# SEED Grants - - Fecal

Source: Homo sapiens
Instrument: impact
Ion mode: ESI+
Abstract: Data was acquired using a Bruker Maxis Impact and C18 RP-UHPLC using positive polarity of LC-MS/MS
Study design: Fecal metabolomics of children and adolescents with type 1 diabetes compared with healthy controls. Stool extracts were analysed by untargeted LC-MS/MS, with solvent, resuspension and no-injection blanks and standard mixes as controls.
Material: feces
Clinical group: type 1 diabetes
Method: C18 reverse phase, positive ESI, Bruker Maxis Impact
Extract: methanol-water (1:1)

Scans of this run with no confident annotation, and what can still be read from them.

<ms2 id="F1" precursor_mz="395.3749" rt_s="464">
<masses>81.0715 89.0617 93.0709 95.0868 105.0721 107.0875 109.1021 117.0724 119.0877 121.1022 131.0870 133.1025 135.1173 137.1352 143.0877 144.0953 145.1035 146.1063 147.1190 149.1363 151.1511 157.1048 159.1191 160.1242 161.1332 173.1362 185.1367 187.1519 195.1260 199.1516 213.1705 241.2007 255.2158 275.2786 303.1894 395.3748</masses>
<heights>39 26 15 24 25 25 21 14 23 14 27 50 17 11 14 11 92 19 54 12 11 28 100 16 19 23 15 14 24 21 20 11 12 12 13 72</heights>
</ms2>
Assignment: Small ions: 121.1022 C9H13+, 109.1021 C8H13+, 107.0875 C8H11+, 95.0868 C7H11+, 93.0709 C7H9+, 89.0617 C4H9O2+, 81.0715 C6H9+. Commonly read as 89.0617 (polyethylene glycol unit), though other structures fit. No confident formula. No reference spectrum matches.

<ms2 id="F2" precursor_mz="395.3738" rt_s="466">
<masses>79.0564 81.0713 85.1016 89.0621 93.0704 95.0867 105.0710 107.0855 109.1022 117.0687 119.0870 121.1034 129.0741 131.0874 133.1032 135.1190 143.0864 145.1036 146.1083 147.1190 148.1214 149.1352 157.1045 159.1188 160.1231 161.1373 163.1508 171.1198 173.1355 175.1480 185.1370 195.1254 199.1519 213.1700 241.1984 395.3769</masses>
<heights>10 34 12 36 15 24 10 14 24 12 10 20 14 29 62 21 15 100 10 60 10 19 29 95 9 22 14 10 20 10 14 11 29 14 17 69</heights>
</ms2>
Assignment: Small ions: 135.1190 C10H15+, 109.1022 C8H13+, 95.0867 C7H11+, 85.1016 C6H13+, 81.0713 C6H9+. No confident formula. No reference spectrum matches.

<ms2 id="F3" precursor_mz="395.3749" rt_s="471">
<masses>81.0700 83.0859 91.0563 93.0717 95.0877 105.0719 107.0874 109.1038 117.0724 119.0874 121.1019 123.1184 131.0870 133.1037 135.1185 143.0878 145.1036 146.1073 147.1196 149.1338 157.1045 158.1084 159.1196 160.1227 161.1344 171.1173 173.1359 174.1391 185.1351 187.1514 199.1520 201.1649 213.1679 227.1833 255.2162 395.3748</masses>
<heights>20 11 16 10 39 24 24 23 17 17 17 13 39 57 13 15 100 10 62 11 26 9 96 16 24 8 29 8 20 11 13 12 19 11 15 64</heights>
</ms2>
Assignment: Small ions: 149.1338 C11H17+, 135.1185 C10H15+, 123.1184 C9H15+, 107.0874 C8H11+, 93.0717 C7H9+, 83.0859 C6H11+. No confident formula. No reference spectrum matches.

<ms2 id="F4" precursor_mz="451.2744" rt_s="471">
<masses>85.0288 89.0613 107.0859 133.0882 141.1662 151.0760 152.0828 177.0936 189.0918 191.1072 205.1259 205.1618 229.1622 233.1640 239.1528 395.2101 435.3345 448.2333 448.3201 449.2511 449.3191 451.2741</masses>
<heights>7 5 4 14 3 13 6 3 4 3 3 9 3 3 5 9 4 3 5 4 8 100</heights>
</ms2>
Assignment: Precursor loses C4H8 to 395.2101. Small ions: 89.0613 C4H9O2+. Commonly read as 89.0613 (polyethylene glycol unit), though other structures fit. No confident formula. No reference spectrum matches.

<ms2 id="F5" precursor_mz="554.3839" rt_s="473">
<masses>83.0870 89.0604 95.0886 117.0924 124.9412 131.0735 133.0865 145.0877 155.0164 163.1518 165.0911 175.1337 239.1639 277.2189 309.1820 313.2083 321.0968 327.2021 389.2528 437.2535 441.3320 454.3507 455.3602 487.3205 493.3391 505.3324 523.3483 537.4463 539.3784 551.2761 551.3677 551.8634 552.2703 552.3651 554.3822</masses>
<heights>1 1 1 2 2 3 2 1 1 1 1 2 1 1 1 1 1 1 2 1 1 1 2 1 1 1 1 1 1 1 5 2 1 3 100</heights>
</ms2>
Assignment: Small ions: 89.0604 C4H9O2+, 83.0870 C6H11+. Commonly read as 89.0604 (polyethylene glycol unit), though other structures fit. No confident formula. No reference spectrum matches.

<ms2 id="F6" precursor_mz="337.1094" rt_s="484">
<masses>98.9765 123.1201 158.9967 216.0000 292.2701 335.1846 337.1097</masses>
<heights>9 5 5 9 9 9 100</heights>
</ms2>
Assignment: Ion formula probably C18H18NaO5+. This ion alone may not settle the call.

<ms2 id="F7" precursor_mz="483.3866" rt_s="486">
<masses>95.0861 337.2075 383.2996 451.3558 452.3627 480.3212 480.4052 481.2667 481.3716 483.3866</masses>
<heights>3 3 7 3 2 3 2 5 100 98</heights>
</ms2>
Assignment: Candidate ion formulas, none certain: C32H51O3+ 0.27. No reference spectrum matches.

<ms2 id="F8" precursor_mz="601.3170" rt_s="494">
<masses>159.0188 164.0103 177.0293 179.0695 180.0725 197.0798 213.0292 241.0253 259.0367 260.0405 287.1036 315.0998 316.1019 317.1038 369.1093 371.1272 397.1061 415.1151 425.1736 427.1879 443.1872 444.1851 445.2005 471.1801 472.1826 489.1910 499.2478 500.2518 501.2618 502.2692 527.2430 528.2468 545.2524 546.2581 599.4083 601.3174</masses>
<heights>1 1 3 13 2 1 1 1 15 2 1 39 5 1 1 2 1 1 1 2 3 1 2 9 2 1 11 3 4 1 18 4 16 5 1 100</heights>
<label>"" "" "C4H11NaO4P+" "" "" "" "" "" "" "" "" "" "" "" "" "" "" "" "" "" "" "" "" "C20H33NaO9P+" "" "" "" "" "" "" "C24H41NaO9P+ (loss of C4H10O)" "" "C24H43NaO10P+ (loss of C4H8)" "" "" "C28H51NaO10P+ precursor"</label>
</ms2>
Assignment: Likely formula C28H51O10P ([M+Na]+, ion C28H51NaO10P+). A better scan would help confirm this. (p = 0.72)

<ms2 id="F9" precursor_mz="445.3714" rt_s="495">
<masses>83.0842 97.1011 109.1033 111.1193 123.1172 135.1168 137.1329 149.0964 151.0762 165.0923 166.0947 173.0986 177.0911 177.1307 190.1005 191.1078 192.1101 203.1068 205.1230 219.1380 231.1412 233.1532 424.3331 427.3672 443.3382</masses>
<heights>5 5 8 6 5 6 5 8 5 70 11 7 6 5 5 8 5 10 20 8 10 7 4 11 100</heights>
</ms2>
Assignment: Likely formula C29H48O3 ([M+H]+, ion C29H49O3+).

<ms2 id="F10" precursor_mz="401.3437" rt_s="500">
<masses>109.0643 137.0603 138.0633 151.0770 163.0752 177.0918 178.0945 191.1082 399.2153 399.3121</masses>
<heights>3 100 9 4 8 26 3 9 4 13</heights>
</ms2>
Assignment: Candidate ion formulas, none certain: C27H45O2+ 0.70. If C27H45O2+: main product ions: 191.1082 C12H15O2+, 177.0918 C11H13O2+, 163.0752 C10H11O2+, 137.0603 C8H9O2+. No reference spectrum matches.

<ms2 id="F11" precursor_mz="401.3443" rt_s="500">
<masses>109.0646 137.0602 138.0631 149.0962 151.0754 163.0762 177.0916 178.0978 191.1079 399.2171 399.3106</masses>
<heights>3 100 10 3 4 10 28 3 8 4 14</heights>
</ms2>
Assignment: Candidate ion formulas, none certain: C27H45O2+ 0.54. If C27H45O2+: fragments: 191.1079 C12H15O2+, 177.0916 C11H13O2+, 163.0762 C10H11O2+, 137.0602 C8H9O2+. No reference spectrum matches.

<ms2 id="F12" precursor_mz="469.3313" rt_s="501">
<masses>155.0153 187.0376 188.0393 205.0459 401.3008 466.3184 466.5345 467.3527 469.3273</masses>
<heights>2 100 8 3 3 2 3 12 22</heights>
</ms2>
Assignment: Candidate ion formulas, none certain: C22H49N2O6S+ 0.09. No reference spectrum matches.

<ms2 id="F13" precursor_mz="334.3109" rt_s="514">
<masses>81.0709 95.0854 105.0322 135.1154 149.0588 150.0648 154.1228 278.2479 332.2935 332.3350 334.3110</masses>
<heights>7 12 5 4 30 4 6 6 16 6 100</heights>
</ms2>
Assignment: Precursor loses C4H8 to 278.2479. Small ions: 81.0709 C6H9+. No confident formula. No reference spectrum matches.

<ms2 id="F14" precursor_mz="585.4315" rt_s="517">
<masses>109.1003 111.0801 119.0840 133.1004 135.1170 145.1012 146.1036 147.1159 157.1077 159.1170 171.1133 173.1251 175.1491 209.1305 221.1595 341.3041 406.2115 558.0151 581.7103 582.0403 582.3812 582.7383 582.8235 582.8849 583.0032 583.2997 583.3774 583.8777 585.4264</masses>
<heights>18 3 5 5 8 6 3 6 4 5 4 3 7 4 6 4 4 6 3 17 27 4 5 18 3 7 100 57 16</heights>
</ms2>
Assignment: The ion is C40H57O3+. A better scan would help confirm this. Much of the strong signal is not assigned to this ion.

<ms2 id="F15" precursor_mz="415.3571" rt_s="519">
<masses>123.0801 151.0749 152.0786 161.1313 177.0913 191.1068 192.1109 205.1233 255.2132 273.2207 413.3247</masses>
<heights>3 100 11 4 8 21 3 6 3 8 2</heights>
<label>"" "C9H11O2+" "" "C12H17+" "C11H13O2+" "C12H15O2+" "" "C13H17O2+" "" "C19H29O+" ""</label>
</ms2>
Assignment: Ion formula probably C28H47O2+. Likely class: Prenol lipids. (p = 0.87).
Possible structures for C28H46O2 [M+H]+ (probability): 0.28 CC(C)=CCCC(C)CCCC(C)CCCC1(C)CCc2cc(O)c(C)c(C)c2O1; 0.13 CC(C)=CCCC(C)CCCC(C)CCCC1(C)CCc2c(C)c(O)cc(C)c2O1; 0.59 something else
